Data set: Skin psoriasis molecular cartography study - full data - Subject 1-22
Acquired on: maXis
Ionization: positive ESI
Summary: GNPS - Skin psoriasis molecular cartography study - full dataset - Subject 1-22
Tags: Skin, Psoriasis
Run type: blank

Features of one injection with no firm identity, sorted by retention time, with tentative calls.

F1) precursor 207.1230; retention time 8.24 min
165.112 53 C8H13N4+ (loss of C2H2O)
165.138 13
166.121 17 C8H14N4+•
167.107 13
190.158 9
207.123 100 C10H15N4O+ (precursor)
-> Ion formula probably C10H15N4O+. This scan alone may not settle the call.

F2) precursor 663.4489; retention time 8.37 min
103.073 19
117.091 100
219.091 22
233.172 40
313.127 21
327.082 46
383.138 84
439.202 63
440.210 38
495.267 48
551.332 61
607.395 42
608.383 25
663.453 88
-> Ion formula C42H64O4P+; adduct and structure open. This scan alone may not settle the call.

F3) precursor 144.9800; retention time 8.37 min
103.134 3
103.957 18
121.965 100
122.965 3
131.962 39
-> Likely inorganic or metal-containing ion.

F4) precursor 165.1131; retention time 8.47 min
82.063 3
83.063 6
96.066 4
124.087 57 C6H10N3+ (loss of C2H3N)
125.070 3
125.089 8
135.053 4
148.090 6
165.112 100 C8H13N4+ (precursor)
-> Ion formula probably C8H13N4+. This scan alone may not settle the call.

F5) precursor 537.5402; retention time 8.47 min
223.062 6
254.244 5
266.109 7
271.270 8
281.298 18
282.281 100 C18H36NO+
283.278 15
284.293 5 C18H38NO+
299.308 42 C18H39N2O+
300.298 6
405.718 6
489.811 13
494.175 6
537.539 72 C34H69N2O2+ (precursor)
-> Tentatively N-[2-(hexadecanoylamino)ethyl]hexadecanamide, CCCCCCCCCCCCCCCC(=O)NCCNC(=O)CCCCCCCCCCCCCCC or a related isomer (C34H68N2O2, [M+H]+).
Ranked candidates for C34H68N2O2 [M+H]+: N-[2-(hexadecanoylamino)ethyl]hexadecanamide, CCCCCCCCCCCCCCCC(=O)NCCNC(=O)CCCCCCCCCCCCCCC, p=40%; not listed, p=60%

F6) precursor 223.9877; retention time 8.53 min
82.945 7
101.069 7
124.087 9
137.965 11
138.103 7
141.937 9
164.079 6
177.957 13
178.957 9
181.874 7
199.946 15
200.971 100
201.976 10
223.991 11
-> Likely inorganic or metal-containing ion. This scan alone may not settle the call.

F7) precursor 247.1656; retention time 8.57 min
123.084 3
124.086 100 C6H10N3+
124.140 2
125.092 9
145.936 3
148.089 1
160.901 2
165.113 6 C8H13N4+ (loss of C4H6N2)
189.114 3
206.139 7 C10H16N5+ (loss of C2H3N)
207.141 6
229.093 3
247.165 47 C12H19N6+ (precursor)
-> Ion formula probably C12H19N6+.

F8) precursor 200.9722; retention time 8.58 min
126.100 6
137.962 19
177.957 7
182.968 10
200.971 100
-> Ion formula probably C9H3ClNaO2+. This scan alone may not settle the call.

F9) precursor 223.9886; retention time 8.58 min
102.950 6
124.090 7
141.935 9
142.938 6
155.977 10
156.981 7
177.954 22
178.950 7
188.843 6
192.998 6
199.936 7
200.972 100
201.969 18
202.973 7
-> Likely inorganic or metal-containing ion.

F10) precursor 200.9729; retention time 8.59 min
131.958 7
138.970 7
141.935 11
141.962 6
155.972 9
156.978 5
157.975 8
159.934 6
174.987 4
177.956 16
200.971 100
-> Ion formula probably C9H3ClNaO2+. This scan alone may not settle the call.

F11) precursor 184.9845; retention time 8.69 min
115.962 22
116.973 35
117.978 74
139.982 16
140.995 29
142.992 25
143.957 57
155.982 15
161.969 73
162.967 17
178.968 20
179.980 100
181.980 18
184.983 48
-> Likely inorganic or metal-containing ion.

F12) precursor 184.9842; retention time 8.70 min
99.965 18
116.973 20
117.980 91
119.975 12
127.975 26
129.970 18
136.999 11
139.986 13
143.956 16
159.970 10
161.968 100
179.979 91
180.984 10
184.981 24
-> Likely inorganic or metal-containing ion.

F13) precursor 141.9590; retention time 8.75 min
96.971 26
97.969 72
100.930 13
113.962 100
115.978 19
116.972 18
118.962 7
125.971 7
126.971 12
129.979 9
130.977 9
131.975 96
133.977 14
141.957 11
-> Likely inorganic or metal-containing ion.

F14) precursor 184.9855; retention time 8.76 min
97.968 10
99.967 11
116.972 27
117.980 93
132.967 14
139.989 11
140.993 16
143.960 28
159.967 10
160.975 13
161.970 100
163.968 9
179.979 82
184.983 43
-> Likely inorganic or metal-containing ion.

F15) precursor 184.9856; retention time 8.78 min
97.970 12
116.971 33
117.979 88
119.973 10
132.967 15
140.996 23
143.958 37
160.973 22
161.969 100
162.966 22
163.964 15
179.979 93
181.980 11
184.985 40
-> Likely inorganic or metal-containing ion.

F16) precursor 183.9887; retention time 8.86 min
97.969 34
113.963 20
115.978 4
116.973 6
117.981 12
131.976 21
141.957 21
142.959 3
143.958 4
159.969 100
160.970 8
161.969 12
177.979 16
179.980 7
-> Likely inorganic or metal-containing ion.

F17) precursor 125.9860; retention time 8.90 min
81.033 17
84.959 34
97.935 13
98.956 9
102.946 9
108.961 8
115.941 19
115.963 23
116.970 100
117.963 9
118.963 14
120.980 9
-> Likely inorganic or metal-containing ion. This scan alone may not settle the call.

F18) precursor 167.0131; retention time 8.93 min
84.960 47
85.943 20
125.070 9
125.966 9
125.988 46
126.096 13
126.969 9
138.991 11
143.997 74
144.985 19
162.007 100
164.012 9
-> Reads as calcium adduct ion (CaC5H7N2O2+).

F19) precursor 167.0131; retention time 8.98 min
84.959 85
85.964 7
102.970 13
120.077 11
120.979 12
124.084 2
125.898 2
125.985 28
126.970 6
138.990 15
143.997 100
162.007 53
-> Reads as calcium adduct ion (CaC5H7N2O2+).

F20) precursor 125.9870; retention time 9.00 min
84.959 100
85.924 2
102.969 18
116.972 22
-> Likely inorganic or metal-containing ion.

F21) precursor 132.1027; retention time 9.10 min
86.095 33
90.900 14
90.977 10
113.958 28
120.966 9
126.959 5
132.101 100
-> Ion formula probably C6H14NO2+.

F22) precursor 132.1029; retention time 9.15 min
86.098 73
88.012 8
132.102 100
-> Ion formula probably C6H14NO2+. This scan alone may not settle the call.

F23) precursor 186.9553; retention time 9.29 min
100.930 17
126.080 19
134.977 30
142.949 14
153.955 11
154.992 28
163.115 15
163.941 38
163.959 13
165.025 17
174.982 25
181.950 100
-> Likely inorganic or metal-containing ion. This scan alone may not settle the call.

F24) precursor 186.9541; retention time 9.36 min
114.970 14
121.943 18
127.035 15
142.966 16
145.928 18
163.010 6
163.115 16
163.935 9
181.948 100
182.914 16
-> Likely inorganic or metal-containing ion. This scan alone may not settle the call.

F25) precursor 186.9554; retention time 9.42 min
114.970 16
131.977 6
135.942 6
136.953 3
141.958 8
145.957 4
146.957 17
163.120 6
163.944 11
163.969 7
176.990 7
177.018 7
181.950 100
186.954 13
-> Likely inorganic or metal-containing ion.

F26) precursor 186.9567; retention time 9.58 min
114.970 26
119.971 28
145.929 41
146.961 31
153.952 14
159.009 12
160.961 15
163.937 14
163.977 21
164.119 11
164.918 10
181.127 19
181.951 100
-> Likely inorganic or metal-containing ion. This scan alone may not settle the call.
